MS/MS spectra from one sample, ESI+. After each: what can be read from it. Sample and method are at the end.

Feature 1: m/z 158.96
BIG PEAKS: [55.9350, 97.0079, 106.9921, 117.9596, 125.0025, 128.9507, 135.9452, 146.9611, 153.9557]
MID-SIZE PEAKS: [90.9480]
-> Likely inorganic or metal-containing ion. Elutes at 3.7 min.

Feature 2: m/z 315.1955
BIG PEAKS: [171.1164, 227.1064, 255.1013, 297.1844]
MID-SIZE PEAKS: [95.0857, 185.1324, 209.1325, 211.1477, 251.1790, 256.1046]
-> Fragments with one fitting formula: 171.1164 C13H15+, 95.0857 C7H11+. Elutes at 3.7 min.

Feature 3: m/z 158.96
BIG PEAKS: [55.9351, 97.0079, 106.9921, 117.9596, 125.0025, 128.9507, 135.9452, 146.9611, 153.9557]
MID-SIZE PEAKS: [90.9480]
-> Likely inorganic or metal-containing ion. Elutes at 3.7 min.

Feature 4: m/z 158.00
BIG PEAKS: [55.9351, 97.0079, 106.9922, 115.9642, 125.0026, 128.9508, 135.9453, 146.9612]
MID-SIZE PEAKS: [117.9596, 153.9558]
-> Likely inorganic or metal-containing ion. Elutes at 3.7 min.

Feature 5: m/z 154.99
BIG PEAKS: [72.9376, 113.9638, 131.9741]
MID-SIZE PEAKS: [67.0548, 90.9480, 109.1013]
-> Likely inorganic or metal-containing ion. Elutes at 3.8 min.

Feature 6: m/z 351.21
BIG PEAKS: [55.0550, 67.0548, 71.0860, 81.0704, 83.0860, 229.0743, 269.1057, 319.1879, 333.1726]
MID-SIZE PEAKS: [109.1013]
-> Fragments with one fitting formula: 109.1013 C8H13+, 83.0860 C6H11+, 81.0704 C6H9+, 71.0860 C5H11+, 67.0548 C5H7+, 55.0550 C4H7+. Elutes at 3.6 min.

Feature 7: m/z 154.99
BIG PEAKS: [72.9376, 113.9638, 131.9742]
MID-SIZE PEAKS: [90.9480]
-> Likely inorganic or metal-containing ion. Elutes at 3.7 min.

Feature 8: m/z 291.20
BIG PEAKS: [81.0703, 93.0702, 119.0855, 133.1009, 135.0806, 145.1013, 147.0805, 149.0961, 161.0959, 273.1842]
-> Fragments with one fitting formula: 81.0703 C6H9+. Elutes at 3.6 min.

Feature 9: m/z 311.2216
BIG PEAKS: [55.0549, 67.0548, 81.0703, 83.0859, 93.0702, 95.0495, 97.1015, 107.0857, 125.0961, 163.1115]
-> Fragments with one fitting formula: 125.0961 C8H13O+, 107.0857 C8H11+, 97.1015 C7H13+, 95.0495 C6H7O+, 93.0702 C7H9+, 83.0859 C6H11+, 81.0703 C6H9+, 67.0548 C5H7+, 55.0549 C4H7+. Elutes at 3.9 min.

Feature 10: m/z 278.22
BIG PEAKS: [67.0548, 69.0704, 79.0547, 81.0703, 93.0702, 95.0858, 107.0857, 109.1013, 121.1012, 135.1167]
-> Ion formula probably C18H29O2+. What was isolated is the M+1 isotope of that ion. Elutes at 3.6 min.

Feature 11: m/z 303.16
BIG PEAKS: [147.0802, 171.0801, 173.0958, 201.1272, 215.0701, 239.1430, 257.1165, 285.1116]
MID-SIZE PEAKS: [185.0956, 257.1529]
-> No annotation. Elutes at 3.8 min.

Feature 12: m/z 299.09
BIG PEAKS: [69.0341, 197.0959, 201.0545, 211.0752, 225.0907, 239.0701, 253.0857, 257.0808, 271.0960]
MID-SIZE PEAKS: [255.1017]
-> Fragments with one fitting formula: 69.0341 C4H5O+. Elutes at 3.7 min.

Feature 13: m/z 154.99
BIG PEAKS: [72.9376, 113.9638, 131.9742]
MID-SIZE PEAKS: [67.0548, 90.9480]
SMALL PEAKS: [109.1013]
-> Likely inorganic or metal-containing ion. Elutes at 3.6 min.

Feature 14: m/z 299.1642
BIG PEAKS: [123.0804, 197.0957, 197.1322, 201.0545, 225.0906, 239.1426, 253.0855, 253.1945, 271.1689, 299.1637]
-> Fragments with one fitting formula: 123.0804 C8H11O+. Elutes at 3.9 min.

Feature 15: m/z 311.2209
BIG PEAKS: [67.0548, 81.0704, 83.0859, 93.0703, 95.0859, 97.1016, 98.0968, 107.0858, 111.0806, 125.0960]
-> Fragments with one fitting formula: 125.0960 C8H13O+, 111.0806 C7H11O+, 107.0858 C8H11+, 98.0968 C6H12N+, 97.1016 C7H13+, 95.0859 C7H11+, 93.0703 C7H9+, 83.0859 C6H11+, 81.0704 C6H9+, 67.0548 C5H7+. Elutes at 3.7 min.

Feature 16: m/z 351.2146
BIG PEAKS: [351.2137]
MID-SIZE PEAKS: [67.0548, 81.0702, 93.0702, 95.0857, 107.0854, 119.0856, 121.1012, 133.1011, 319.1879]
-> Fragments with one fitting formula: 119.0856 C9H11+, 107.0854 C8H11+, 95.0857 C7H11+, 93.0702 C7H9+, 81.0702 C6H9+, 67.0548 C5H7+. Elutes at 3.8 min.

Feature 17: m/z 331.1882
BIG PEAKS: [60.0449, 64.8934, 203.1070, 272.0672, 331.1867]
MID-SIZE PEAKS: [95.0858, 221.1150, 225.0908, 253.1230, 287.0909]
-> Fragments with one fitting formula: 95.0858 C7H11+, 60.0449 C2H6NO+. Elutes at 3.9 min.

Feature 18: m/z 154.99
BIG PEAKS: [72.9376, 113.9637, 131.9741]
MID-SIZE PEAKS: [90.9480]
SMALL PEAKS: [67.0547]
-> Likely inorganic or metal-containing ion. Elutes at 4.0 min.

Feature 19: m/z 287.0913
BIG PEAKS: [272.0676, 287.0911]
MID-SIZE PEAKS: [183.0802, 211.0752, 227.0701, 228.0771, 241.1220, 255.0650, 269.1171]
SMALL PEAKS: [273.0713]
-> No annotation. Elutes at 3.7 min.

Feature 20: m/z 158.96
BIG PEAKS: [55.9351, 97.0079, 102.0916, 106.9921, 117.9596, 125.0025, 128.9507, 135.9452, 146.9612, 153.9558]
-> Likely inorganic or metal-containing ion. Elutes at 3.9 min.

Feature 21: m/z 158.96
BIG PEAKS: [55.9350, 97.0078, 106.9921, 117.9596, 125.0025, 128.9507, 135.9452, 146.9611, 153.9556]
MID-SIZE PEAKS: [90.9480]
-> Likely inorganic or metal-containing ion. Elutes at 3.8 min.

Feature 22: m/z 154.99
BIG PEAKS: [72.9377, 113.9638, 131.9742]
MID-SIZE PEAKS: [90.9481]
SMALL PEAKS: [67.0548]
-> Likely inorganic or metal-containing ion. Elutes at 3.9 min.

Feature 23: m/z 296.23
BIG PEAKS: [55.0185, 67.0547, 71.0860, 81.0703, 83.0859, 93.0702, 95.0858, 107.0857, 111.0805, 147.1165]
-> A weak lead: FA 18:3;O, C18H30O3, [M+H]+. What was isolated is the M+1 isotope of that ion. Elutes at 3.5 min.

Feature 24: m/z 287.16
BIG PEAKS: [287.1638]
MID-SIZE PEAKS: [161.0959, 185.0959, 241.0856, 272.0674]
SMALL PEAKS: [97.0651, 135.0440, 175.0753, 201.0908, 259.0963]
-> Reads as calcium adduct ion (CaC13H29NOS+). Elutes at 3.6 min.

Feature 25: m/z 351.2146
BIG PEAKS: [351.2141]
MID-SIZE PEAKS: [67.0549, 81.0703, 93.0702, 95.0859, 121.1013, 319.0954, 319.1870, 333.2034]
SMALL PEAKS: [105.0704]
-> Fragments with one fitting formula: 105.0704 C8H9+, 95.0859 C7H11+, 93.0702 C7H9+, 81.0703 C6H9+, 67.0549 C5H7+. Elutes at 3.7 min.

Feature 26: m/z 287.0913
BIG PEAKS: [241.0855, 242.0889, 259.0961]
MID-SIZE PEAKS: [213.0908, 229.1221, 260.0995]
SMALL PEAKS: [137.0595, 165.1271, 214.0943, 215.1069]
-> No confident match or formula. Elutes at 3.5 min.

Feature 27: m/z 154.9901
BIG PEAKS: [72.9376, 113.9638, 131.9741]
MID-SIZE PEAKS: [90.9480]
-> Likely inorganic or metal-containing ion. Elutes at 3.8 min.

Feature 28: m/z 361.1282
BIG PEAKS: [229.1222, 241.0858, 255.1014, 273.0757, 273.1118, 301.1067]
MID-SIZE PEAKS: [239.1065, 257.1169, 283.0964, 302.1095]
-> No confident match or formula. Elutes at 3.9 min.

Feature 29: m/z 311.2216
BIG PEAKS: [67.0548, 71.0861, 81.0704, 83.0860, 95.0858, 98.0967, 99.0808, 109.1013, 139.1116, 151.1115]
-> Fragments with one fitting formula: 109.1013 C8H13+, 99.0808 C6H11O+, 98.0967 C6H12N+, 95.0858 C7H11+, 83.0860 C6H11+, 81.0704 C6H9+, 71.0861 C5H11+, 67.0548 C5H7+. Elutes at 4.0 min.

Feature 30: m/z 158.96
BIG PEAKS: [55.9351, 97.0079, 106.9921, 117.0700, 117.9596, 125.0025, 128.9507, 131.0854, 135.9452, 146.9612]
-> Likely inorganic or metal-containing ion. Elutes at 3.6 min.

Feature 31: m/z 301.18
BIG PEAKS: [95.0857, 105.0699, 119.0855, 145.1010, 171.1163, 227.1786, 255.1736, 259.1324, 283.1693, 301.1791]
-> Fragments with one fitting formula: 145.1010 C11H13+, 119.0855 C9H11+, 105.0699 C8H9+, 95.0857 C7H11+. Elutes at 3.7 min.

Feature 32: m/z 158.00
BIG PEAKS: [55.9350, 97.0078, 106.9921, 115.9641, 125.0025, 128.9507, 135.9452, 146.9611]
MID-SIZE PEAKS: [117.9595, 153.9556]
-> Likely inorganic or metal-containing ion. Elutes at 3.5 min.

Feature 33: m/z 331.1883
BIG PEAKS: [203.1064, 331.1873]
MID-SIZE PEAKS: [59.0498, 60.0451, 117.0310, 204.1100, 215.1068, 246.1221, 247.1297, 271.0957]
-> Fragments with one fitting formula: 60.0451 C2H6NO+, 59.0498 C3H7O+. Elutes at 3.8 min.

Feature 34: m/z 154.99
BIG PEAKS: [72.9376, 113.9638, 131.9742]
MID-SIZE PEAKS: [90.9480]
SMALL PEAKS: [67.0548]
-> Likely inorganic or metal-containing ion. Elutes at 3.7 min.

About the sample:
Organism or sample type: Euphorbiaceae
Mass spectrometer: Q-Exactive Plus
Preparation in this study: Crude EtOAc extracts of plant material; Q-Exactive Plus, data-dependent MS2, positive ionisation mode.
Material: plant crude extract
Setting: New Caledonia
Method: Q-Exactive Plus, ddMS2, positive mode
Extract: ethyl acetate
Study: New Caledonian Euphorbiaceae part1
